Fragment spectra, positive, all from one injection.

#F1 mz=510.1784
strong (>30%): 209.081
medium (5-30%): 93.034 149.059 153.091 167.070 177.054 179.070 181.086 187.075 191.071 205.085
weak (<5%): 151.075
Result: Best ion formula, uncertain: C24H32NO9S+. (p = 0.79). Elutes at 3.9 min.
Fragment ions: 93.034: C6H5O+; 149.059: C9H9O2+; 151.075: C9H11O2+; 153.091: C9H13O2+; 167.070: C9H11O3+; 177.054: C10H9O3+; 179.070: C10H11O3+; 181.086: C10H13O3+; 187.075: C12H11O2+; 191.071: C11H11O3+; 205.085: C12H13O3+; 209.081: C11H13O4+

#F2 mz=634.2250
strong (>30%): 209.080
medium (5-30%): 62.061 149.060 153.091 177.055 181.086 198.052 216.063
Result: Best ion formula, uncertain: C27H38NO16+. What was isolated is the M+2 isotope of that ion. (p = 0.56). Elutes at 3.9 min.

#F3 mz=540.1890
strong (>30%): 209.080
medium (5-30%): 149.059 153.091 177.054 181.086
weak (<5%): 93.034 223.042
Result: Ranked ion formulas (unconfirmed): C28H30NO10+, score 0.13. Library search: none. Elutes at 4.0 min.

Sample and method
Sample origin: Clivia miniata
Instrument: Orbitrap Fusion
Setting: botanical garden, adult live plants
Material: stem
Project: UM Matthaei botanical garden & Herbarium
Keywords: Plant peptides
Accession: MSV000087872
